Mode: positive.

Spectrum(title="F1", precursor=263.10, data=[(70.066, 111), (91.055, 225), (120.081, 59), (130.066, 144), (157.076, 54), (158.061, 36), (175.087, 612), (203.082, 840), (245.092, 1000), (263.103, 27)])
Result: Low-mass fragments fit 91.055 C7H7+, 70.066 C4H8N+. Commonly read as 91.055 (benzyl or tropylium), though other structures fit. It comes off at 10.5 min.

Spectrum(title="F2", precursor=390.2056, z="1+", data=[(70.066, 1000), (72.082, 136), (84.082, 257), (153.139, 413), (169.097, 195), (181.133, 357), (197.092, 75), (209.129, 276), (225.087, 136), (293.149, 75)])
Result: Low-mass fragments fit 84.082 C5H10N+, 72.082 C4H10N+, 70.066 C4H8N+. Commonly read as 84.082 (lysine or pipecolate immonium), 70.066 (proline immonium), though other structures fit. It comes off at 10.5 min.

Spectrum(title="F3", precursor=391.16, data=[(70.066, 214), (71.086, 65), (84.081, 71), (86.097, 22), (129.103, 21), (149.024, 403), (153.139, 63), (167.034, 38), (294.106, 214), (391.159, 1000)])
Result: Low-mass fragments fit 86.097 C5H12N+, 84.081 C5H10N+, 71.086 C5H11+, 70.066 C4H8N+. Commonly read as 84.081 (lysine or pipecolate immonium), 70.066 (proline immonium), though other structures fit. It comes off at 10.5 min.

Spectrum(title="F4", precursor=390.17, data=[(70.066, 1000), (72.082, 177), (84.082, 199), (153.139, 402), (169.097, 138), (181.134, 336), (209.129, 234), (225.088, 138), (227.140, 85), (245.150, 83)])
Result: Low-mass fragments fit 84.082 C5H10N+, 72.082 C4H10N+, 70.066 C4H8N+. Commonly read as 84.082 (lysine or pipecolate immonium), 70.066 (proline immonium), though other structures fit. It comes off at 10.5 min.

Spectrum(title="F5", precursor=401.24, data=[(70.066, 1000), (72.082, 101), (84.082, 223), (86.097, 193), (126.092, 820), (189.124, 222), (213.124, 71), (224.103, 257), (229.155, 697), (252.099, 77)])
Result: Low-mass fragments fit 86.097 C5H12N+, 84.082 C5H10N+, 72.082 C4H10N+, 70.066 C4H8N+. Commonly read as 86.097 (leucine or isoleucine immonium), 84.082 (lysine or pipecolate immonium), 70.066 (proline immonium), though other structures fit. It comes off at 10.5 min.

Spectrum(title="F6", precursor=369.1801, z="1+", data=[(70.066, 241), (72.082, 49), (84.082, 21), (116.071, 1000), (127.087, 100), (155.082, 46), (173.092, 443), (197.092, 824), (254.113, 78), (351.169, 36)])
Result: Low-mass fragments fit 116.071 C5H10NO2+, 70.066 C4H8N+. Commonly read as 70.066 (proline immonium), though other structures fit. It comes off at 10.5 min.

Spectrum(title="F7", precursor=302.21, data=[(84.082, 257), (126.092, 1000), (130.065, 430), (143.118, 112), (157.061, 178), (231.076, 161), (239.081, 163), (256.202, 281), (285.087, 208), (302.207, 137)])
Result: Low-mass fragments fit 84.082 C5H10N+. Commonly read as 84.082 (lysine or pipecolate immonium), though other structures fit. It comes off at 10.5 min.

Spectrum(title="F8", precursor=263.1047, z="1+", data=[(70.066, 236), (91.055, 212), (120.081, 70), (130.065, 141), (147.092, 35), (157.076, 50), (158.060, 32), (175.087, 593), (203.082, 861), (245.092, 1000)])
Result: Low-mass fragments fit 91.055 C7H7+, 70.066 C4H8N+. Commonly read as 91.055 (benzyl or tropylium), 70.066 (proline immonium), though other structures fit. It comes off at 10.5 min.

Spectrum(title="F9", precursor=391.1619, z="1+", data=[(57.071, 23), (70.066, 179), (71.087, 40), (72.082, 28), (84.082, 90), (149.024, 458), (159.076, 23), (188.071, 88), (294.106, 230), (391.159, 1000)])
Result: Low-mass fragments fit 84.082 C5H10N+, 72.082 C4H10N+, 71.087 C5H11+, 70.066 C4H8N+, 57.071 C4H9+. Commonly read as 84.082 (lysine or pipecolate immonium), 70.066 (proline immonium), though other structures fit. It comes off at 10.5 min.

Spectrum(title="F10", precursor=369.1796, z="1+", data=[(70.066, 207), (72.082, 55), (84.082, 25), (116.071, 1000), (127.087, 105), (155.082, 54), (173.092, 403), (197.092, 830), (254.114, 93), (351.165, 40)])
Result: Low-mass fragments fit 116.071 C5H10NO2+, 72.082 C4H10N+, 70.066 C4H8N+. Commonly read as 70.066 (proline immonium), though other structures fit. It comes off at 10.5 min.

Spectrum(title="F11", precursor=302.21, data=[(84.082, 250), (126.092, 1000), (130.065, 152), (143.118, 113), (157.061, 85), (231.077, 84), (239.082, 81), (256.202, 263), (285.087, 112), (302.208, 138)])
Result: Low-mass fragments fit 84.082 C5H10N+. Commonly read as 84.082 (lysine or pipecolate immonium), though other structures fit. It comes off at 10.5 min.

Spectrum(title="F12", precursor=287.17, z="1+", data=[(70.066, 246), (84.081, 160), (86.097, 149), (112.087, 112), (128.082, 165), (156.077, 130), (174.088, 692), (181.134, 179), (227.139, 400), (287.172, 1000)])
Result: Low-mass fragments fit 86.097 C5H12N+, 84.081 C5H10N+, 70.066 C4H8N+. Commonly read as 86.097 (leucine or isoleucine immonium), 84.081 (lysine or pipecolate immonium), 70.066 (proline immonium), though other structures fit. It comes off at 10.5 min.

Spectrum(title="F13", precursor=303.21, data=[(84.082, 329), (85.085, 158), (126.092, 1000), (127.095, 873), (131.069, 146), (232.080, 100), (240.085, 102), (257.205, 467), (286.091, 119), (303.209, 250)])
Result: Composition C14H28N3O4+; not identified further. The selected precursor is its M+1 isotope peak. It comes off at 10.5 min.

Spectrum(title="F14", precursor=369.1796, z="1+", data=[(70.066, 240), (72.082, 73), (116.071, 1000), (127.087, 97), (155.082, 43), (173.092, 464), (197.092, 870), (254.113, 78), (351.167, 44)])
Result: Low-mass fragments fit 116.071 C5H10NO2+, 72.082 C4H10N+, 70.066 C4H8N+. Commonly read as 70.066 (proline immonium), though other structures fit. It comes off at 10.5 min.

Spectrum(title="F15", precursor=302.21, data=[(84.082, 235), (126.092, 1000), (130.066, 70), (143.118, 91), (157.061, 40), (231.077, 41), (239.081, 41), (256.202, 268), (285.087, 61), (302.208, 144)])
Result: Low-mass fragments fit 84.082 C5H10N+. Commonly read as 84.082 (lysine or pipecolate immonium), though other structures fit. It comes off at 10.5 min.

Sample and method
Species: Streptomyces coelicolor
Mass spectrometer: Diones UltiMate 3000
Preparation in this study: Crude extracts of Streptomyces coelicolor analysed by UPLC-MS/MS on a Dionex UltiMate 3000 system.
Title: Streptomyces data August 2019
Repository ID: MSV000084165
